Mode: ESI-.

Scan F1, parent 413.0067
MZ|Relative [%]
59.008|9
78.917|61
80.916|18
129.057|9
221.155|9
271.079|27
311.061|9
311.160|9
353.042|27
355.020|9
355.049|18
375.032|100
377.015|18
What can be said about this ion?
Best ion formula, uncertain: C20H15BrClN2O-. Some main peaks are unassigned, so the spectrum may be mixed. Eluted at 57 s.

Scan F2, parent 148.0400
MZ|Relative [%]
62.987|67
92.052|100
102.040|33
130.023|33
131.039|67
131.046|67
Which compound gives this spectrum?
The ion is C8H6NO2-. This scan alone may not settle the call. Eluted at 49 s.

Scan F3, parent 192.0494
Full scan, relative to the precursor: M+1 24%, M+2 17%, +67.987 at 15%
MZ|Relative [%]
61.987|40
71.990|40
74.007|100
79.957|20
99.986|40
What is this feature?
The ion is C10H10NOS-. This scan alone may not settle the call. (p = 0.97). Eluted at 50 s.
Assigned peaks: 71.990 = C2H2NS-; 74.007 = C2H4NS-; 99.986 = C3H2NOS-

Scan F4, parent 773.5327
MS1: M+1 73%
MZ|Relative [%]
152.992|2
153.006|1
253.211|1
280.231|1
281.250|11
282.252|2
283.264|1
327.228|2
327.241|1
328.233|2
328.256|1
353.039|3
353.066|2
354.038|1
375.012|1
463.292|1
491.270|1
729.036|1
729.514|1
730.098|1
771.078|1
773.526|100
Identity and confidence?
Best ion formula, uncertain: C42H78O10P-. Eluted at 54 s.

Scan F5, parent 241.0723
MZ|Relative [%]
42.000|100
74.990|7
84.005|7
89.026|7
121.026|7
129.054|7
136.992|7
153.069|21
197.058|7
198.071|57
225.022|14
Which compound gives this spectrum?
Tentatively lumichrome, Cc1cc2nc3[nH]c(=O)[nH]c(=O)c3nc2cc1C (C12H10N4O2, [M-H]-). This scan alone may not settle the call. (p = 0.67). Eluted at 55 s.
Possible structures for C12H10N4O2 [M-H]- (probability): lumichrome, Cc1cc2nc3[nH]c(=O)[nH]c(=O)c3nc2cc1C, p=0.67; 6,9-dimethyl-1H-benzo[g]pteridine-2,4-dione, Cc1ccc(C)c2nc3c(=O)[nH]c(=O)[nH]c3nc12, p=0.03; not listed, p=0.30
Assigned peaks: 42.000 = CNO-

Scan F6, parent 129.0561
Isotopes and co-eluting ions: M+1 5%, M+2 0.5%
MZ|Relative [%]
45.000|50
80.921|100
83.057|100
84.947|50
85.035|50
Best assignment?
Best ion formula, uncertain: C6H9O3-. Some main peaks are unassigned, so the spectrum may be mixed. Eluted at 56 s.

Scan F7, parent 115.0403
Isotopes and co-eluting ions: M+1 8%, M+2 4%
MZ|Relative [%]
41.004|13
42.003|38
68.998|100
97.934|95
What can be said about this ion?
Best ion formula, uncertain: C5H7O3-. Eluted at 51 s.

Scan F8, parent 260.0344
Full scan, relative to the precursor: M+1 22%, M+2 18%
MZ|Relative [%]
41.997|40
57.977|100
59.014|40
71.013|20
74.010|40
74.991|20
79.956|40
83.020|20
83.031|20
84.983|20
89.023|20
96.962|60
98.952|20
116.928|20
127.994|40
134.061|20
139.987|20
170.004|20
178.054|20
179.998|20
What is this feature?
Low-mass fragments fit 89.023 C3H5O3-, 71.013 C3H3O2-, 59.014 C2H3O2-. Possible markers: 89.023 (lactate). No formula scored well. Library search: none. Eluted at 52 s.

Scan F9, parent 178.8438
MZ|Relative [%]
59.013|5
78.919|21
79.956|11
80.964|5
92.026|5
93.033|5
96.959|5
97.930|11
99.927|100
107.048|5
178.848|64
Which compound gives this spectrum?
Likely inorganic or metal-containing ion. (p = 0.80). Eluted at 56 s.

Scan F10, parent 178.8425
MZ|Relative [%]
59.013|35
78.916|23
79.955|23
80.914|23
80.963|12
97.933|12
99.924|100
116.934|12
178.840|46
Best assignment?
Likely inorganic or metal-containing ion. (p = 0.80) The spectrum may be mixed. Eluted at 55 s.

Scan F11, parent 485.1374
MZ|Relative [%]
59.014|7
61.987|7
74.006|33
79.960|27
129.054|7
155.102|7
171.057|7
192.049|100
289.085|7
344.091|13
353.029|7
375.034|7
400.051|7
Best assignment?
Low-mass fragments fit 59.014 C2H3O2-. Tentative formulas, best first: C16H29N4O9S2- (score 0.12, explains 84%); C24H25N2O7S- (score 0.11, explains 84%). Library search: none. Eluted at 51 s.

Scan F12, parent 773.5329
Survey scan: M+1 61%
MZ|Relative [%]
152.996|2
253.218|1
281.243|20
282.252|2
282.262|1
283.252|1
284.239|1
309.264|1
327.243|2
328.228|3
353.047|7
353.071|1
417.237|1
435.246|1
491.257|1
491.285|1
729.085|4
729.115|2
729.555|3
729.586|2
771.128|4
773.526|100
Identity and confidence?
The ion is C42H78O10P-. Eluted at 51 s.

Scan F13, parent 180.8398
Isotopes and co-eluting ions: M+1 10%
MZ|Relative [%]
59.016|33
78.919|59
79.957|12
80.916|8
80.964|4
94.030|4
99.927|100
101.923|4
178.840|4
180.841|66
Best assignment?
Likely inorganic or metal-containing ion. (p = 0.80). Eluted at 56 s.

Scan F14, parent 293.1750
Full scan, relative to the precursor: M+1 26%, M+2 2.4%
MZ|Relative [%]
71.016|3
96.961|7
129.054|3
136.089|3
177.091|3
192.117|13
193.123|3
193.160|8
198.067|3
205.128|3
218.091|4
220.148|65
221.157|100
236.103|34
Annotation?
The ion is C17H25O4-. This scan alone may not settle the call. Eluted at 53 s.

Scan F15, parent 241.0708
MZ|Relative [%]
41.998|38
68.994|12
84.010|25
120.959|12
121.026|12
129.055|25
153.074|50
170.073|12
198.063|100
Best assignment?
The ion is C12H9N4O2-. This scan alone may not settle the call. Some main peaks are unassigned, so the spectrum may be mixed. Eluted at 53 s.

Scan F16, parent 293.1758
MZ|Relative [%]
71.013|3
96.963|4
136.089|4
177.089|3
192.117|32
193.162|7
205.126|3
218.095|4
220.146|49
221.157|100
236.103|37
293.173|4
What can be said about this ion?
The ion is C17H25O4-. This scan alone may not settle the call. Eluted at 54 s.

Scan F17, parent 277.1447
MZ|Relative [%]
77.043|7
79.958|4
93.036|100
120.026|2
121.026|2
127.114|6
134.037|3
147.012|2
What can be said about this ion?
Ion C16H21O4-, likely [M-H]- of C16H22O4; structure open. (p = 0.99) The spectrum may be mixed. Eluted at 57 s.
Possible structures for C16H22O4 [M-H]- (probability): MEHP, CCCCC(CC)COC(=O)c1ccccc1C(=O)O, p=0.30; Octyl hydrogen phthalate, CCCCCCCCOC(=O)c1ccccc1C(=O)O, p=0.19; not listed, p=0.51
Assigned peaks: 93.036 = C6H5O-; 127.114 = C8H15O-

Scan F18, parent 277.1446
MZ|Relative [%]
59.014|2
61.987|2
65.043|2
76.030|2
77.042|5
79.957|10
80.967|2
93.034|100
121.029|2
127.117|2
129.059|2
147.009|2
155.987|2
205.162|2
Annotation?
[M-H]- of C16H22O4; a weak lead is MEHP, CCCCC(CC)COC(=O)c1ccccc1C(=O)O or something close to it. This scan alone may not settle the call. (p = 0.60). Eluted at 53 s.
Possible structures for C16H22O4 [M-H]- (probability): MEHP, CCCCC(CC)COC(=O)c1ccccc1C(=O)O, p=0.43; Octyl hydrogen phthalate, CCCCCCCCOC(=O)c1ccccc1C(=O)O, p=0.18; not listed, p=0.39
Assigned peaks: 93.034 = C6H5O-

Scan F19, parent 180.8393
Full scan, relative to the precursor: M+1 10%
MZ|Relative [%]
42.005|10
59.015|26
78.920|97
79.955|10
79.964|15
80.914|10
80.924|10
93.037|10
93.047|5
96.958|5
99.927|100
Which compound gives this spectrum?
Likely inorganic or metal-containing ion. This scan alone may not settle the call. (p = 0.78). Eluted at 57 s.

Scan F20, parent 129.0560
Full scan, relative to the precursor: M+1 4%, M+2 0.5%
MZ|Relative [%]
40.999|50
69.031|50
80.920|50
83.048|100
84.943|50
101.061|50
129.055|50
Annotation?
The ion is C6H9O3-. Eluted at 51 s.

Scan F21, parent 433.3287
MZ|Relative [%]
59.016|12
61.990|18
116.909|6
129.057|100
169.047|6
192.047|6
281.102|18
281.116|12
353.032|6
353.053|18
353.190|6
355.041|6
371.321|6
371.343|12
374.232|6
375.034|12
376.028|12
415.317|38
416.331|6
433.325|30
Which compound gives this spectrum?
Best ion formula, uncertain: C27H45O4-. Possibly formed in the source. The spectrum may be mixed. Eluted at 50 s.

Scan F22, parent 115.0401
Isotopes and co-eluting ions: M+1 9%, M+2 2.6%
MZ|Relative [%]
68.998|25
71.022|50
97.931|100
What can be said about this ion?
Ion C5H7O3-, likely [M-H]- of C5H8O3; structure open. Some main peaks are unassigned, so the spectrum may be mixed. Eluted at 53 s.

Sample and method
Species: Homo sapiens
Instrument: ABI Sciex 6600 TripleTOF
Strain: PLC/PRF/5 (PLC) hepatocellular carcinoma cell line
Material: Cultured cells
Genotype: circLARP2 knockout
Run details: chromatography: HILIC; ACQUITY UPLC BEH Amide (100 x 2.1mm,1.7um)
Project: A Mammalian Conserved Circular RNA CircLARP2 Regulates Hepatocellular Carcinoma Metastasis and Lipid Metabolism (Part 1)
